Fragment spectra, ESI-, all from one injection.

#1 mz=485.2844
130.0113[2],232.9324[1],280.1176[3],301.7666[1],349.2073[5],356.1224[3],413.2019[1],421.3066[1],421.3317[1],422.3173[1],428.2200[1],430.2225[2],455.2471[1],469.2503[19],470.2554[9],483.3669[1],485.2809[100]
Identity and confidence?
[M-H]- of C29H43O4P; best candidate, uncertain: CC(C)(C)c1cc2c(c(C(C)(C)C)c1)OP(=O)(O)Oc1c(cc(C(C)(C)C)cc1C(C)(C)C)C2. This scan alone may not settle the call. Confidence 0.58. Retention time: 1.8 min. Energy setting: 20.
Assigned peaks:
  485.2809 C29H42O4P- (precursor)
  469.2503 C28H38O4P-
Chance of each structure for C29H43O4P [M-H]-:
  CC(C)(C)c1cc2c(c(C(C)(C)C)c1)OP(=O)(O)Oc1c(cc(C(C)(C)C)cc1C(C)(C)C)C2: 58%
  none of these: 42%

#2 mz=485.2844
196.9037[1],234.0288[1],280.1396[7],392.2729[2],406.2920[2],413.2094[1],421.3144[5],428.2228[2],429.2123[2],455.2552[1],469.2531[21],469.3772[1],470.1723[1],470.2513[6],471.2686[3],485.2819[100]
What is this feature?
[M-H]- of C29H43O4P; best candidate, uncertain: CC(C)(C)c1cc2c(c(C(C)(C)C)c1)OP(=O)(O)Oc1c(cc(C(C)(C)C)cc1C(C)(C)C)C2. This scan alone may not settle the call. Confidence 0.58. Retention time: 1.8 min. Energy setting: 20.
Assigned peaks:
  485.2819 C29H42O4P- (precursor)
  471.2686 C28H40O4P-
  469.2531 C28H38O4P-
Chance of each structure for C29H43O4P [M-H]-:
  CC(C)(C)c1cc2c(c(C(C)(C)C)c1)OP(=O)(O)Oc1c(cc(C(C)(C)C)cc1C(C)(C)C)C2: 58%
  none of these: 42%

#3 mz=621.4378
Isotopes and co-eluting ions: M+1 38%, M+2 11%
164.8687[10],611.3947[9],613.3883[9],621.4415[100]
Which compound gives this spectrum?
Tentative composition C36H61O8-. Retention time: 3.4 min. Energy setting: 20.

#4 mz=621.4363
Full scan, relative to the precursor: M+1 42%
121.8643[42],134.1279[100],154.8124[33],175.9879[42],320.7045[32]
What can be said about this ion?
Tentative composition C36H61O8-. This scan alone may not settle the call. Much of the strong signal is not assigned to this ion. Retention time: 3.4 min. Energy setting: 20.

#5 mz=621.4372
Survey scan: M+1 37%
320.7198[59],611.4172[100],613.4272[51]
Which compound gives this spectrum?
Tentative composition C36H61O8-. Retention time: 3.4 min. Energy setting: 20.

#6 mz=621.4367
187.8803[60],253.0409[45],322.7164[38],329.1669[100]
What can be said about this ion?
Tentative composition C36H61O8-. This scan alone may not settle the call. Much of the strong signal is not assigned to this ion. Retention time: 3.5 min. Energy setting: 20.

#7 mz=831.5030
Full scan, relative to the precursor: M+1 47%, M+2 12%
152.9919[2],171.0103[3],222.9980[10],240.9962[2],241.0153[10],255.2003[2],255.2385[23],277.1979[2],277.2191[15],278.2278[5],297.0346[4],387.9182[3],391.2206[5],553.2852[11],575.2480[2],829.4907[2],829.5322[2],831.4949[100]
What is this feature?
Composition C43H76O13P-; not identified further. Likely class: Glycerophospholipids. Confidence 0.99. Retention time: 3.6 min. Energy setting: 20.
Assigned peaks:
  831.4949 C43H76O13P- (precursor)
  277.2191 C18H29O2-
  277.1979 C21H25-
  240.9962 C2H10O11P-

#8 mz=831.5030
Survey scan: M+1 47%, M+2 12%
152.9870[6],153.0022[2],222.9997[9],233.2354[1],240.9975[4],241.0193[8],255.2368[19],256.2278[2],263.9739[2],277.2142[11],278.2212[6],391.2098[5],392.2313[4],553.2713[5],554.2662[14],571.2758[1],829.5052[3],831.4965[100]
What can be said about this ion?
Composition C43H76O13P-; not identified further. Retention time: 3.6 min. Energy setting: 20.

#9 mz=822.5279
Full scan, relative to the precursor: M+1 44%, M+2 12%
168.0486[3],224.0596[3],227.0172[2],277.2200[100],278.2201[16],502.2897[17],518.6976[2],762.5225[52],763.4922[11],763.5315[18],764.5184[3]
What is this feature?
Ion C45H77NO10P-, likely [M+HCOO]- of C44H76NO8P; structure open. Likely class: Glycerophospholipids. This scan alone may not settle the call. Confidence 0.89. Retention time: 3.6 min. Energy setting: 20.
Assigned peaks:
  763.4922 C43H72O9P-
  502.2897 C25H45NO7P-
  277.2200 C18H29O2-

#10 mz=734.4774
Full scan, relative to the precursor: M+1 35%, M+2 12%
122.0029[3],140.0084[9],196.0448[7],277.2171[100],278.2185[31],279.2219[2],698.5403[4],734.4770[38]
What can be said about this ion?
Likely the lipid PE 36:6 (C41H70NO8P, [M-H]-). Confidence 0.85. Retention time: 3.6 min. Energy setting: 20.
Assigned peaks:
  734.4770 C41H69NO8P- (precursor)
  277.2171 C18H29O2-

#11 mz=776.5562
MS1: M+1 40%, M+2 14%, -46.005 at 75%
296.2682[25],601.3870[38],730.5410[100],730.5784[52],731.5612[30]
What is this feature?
Tentative composition C41H78NO12-. Confidence 0.78. Retention time: 3.7 min. Energy setting: 20.
Assigned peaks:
  730.5410 C40H76NO10-

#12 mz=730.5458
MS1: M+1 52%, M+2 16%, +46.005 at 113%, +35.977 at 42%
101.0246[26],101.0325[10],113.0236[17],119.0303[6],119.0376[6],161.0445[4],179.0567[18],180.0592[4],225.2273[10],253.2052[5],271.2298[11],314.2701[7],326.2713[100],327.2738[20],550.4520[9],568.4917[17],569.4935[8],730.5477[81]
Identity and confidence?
Likely the lipid HexCer 34:1;O4 (C40H77NO10, [M-H]-). Confidence 0.84. Retention time: 3.7 min. Energy setting: 20.
Assigned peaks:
  730.5477 C40H76NO10- (precursor)
  568.4917 C34H66NO5-
  550.4520 C33H60NO5-
  326.2713 C19H36NO3-
  314.2701 C18H36NO3-
  271.2298 C16H31O3-
  179.0567 C6H11O6-
  161.0445 C6H9O5-
  113.0236 C5H5O3-
  101.0246 C4H5O3-

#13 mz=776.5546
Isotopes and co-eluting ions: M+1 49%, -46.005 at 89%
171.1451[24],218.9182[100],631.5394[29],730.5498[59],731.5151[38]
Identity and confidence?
Composition C41H78NO12-; not identified further. This scan alone may not settle the call. Confidence 0.91. Retention time: 3.7 min. Energy setting: 20.
Assigned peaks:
  730.5498 C40H76NO10-

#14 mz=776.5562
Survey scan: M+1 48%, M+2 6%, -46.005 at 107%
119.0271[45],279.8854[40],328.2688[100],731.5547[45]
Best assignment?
Composition C41H78NO12-; not identified further. This scan alone may not settle the call. Confidence 0.95. Retention time: 3.7 min. Energy setting: 20.
Assigned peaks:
  328.2688 C22H34NO-

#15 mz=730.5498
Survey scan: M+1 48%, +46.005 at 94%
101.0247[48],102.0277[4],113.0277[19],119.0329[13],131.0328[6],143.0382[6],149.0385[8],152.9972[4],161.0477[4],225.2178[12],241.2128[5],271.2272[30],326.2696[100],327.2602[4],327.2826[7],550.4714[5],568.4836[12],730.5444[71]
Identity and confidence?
Ion C40H76NO10-, likely [M-H]- of C40H77NO10; structure open. This scan alone may not settle the call. Confidence 0.92. Retention time: 3.7 min. Energy setting: 20.
Assigned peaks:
  730.5444 C40H76NO10- (precursor)
  550.4714 C30H64NO7-
  326.2696 C19H36NO3-
  271.2272 C16H31O3-
  101.0247 C4H5O3-

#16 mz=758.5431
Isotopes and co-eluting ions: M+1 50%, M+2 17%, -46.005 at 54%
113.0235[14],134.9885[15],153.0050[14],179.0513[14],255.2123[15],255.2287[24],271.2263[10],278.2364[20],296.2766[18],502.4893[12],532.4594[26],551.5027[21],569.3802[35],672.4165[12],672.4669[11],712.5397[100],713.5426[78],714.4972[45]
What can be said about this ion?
Tentative composition C41H76NO11-. Confidence 0.84. Retention time: 3.8 min. Energy setting: 20.
Assigned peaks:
  712.5397 C40H74NO9-
  672.4669 C36H66NO10-
  551.5027 C35H67O4-
  532.4594 C30H62NO6-
  502.4893 C30H64NO4-
  278.2364 C14H32NO4-
  271.2263 C16H31O3-
  255.2123 C19H27-
  179.0513 C13H7O-
  153.0050 C3H5O7-
  113.0235 C5H5O3-

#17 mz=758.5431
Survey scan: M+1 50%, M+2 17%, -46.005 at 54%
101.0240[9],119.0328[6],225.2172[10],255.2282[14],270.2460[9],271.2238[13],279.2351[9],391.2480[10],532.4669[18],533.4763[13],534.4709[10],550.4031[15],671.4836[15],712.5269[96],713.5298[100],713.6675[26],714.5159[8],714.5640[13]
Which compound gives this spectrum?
Composition C41H76NO11-; not identified further. Retention time: 3.8 min. Energy setting: 20.

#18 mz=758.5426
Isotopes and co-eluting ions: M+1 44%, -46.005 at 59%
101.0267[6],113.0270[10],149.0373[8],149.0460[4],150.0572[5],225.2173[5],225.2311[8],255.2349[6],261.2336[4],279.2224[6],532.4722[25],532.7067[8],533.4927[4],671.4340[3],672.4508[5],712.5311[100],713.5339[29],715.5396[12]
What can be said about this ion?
Tentative composition C41H76NO11-. Likely class: Sphingolipids. Confidence 0.86. Retention time: 3.8 min. Energy setting: 20.
Assigned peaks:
  715.5396 C40H75O10-
  712.5311 C40H74NO9-
  532.4722 C34H62NO3-
  255.2349 C16H31O2-
  150.0572 C8H8NO2-

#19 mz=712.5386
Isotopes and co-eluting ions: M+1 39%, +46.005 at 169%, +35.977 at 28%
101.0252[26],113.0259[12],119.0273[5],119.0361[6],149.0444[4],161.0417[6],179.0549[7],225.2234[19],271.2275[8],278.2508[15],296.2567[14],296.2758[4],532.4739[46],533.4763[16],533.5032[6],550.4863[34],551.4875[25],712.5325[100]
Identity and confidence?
Tentatively the lipid HexCer 34:2;O3 (C40H75NO9, [M-H]-). Confidence 0.53. Retention time: 3.8 min. Energy setting: 20.
Assigned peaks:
  712.5325 C40H74NO9- (precursor)
  551.4875 C38H63O2-
  550.4863 C34H64NO4-
  532.4739 C34H62NO3-
  296.2567 C18H34NO2-
  278.2508 C18H32NO-
  271.2275 C16H31O3-
  225.2234 C15H29O-
  179.0549 C6H11O6-
  149.0444 C5H9O5-
  119.0361 C4H7O4-
  113.0259 C5H5O3-
  101.0252 C4H5O3-

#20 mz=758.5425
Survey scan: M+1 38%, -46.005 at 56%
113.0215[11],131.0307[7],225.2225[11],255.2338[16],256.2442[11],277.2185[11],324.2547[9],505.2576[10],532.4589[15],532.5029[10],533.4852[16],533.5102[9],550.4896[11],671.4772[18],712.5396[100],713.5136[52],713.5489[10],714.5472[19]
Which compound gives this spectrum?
Tentative composition C41H76NO11-. Confidence 0.84. Retention time: 3.8 min. Energy setting: 20.
Assigned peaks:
  714.5472 C40H76NO9-
  712.5396 C40H74NO9-
  671.4772 C37H67O10-
  550.4896 C34H64NO4-
  533.5102 C39H65-
  533.4852 C31H65O6-
  532.4589 C30H62NO6-
  324.2547 C19H34NO3-
  277.2185 C18H29O2-
  255.2338 C16H31O2-
  225.2225 C15H29O-

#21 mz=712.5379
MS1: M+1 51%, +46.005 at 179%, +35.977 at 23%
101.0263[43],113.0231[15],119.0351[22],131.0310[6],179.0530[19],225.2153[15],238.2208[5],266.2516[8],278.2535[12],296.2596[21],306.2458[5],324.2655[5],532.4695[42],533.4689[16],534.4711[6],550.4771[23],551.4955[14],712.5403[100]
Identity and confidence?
Likely the lipid HexCer 34:2;O3 (C40H75NO9, [M-H]-). Confidence 0.76. Retention time: 3.8 min. Energy setting: 20.
Assigned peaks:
  712.5403 C40H74NO9- (precursor)
  533.4689 C38H61O-
  532.4695 C34H62NO3-
  306.2458 C19H32NO2-
  296.2596 C18H34NO2-
  266.2516 C17H32NO-
  238.2208 C15H28NO-
  119.0351 C4H7O4-
  113.0231 C5H5O3-
  101.0263 C4H5O3-

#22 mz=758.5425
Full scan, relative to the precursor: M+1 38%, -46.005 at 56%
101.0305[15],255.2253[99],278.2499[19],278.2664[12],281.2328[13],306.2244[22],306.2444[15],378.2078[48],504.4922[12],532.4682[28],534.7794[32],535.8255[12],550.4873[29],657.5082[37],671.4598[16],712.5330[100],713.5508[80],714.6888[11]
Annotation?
Tentative composition C41H76NO11-. Confidence 0.73. Retention time: 3.8 min. Energy setting: 20.
Assigned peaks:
  712.5330 C40H74NO9-
  550.4873 C34H64NO4-
  378.2078 C24H28NO3-
  306.2444 C19H32NO2-
  306.2244 C22H28N-
  278.2499 C18H32NO-

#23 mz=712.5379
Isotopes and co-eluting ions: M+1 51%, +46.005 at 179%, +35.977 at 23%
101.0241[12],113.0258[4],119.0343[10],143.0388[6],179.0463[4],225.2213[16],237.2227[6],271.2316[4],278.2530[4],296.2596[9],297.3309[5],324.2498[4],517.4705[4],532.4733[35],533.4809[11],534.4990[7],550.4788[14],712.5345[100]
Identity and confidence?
Ion C40H74NO9-, likely [M-H]- of C40H75NO9; structure open. Likely class: Sphingolipids. Confidence 0.95. Retention time: 3.8 min. Energy setting: 20.
Assigned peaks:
  712.5345 C40H74NO9- (precursor)
  533.4809 C31H65O6-
  532.4733 C34H62NO3-
  296.2596 C18H34NO2-
  237.2227 C16H29O-
  225.2213 C15H29O-
  119.0343 C4H7O4-
  113.0258 C5H5O3-
  101.0241 C4H5O3-

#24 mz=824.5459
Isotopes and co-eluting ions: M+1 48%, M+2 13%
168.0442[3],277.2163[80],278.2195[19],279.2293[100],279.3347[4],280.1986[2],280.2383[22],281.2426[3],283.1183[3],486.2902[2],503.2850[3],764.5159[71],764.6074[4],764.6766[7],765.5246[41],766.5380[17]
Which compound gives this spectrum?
Composition C45H79NO10P-; not identified further. Retention time: 3.8 min. Energy setting: 20.

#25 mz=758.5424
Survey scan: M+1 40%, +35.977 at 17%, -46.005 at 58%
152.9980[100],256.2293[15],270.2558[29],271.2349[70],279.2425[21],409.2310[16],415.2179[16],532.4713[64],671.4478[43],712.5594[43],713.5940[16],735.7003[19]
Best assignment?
Composition C41H76NO11-; not identified further. This ion alone may not settle the call. Much of the strong signal is not assigned to this ion. Retention time: 3.8 min. Energy setting: 20.

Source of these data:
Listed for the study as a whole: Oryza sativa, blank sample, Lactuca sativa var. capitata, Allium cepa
MS platform: Waters Xevo G2 Q-Tof
This injection: organism: Citrus sphaerocarpa; tissue: pericarp; biomaterial provider: Hoshi University
Data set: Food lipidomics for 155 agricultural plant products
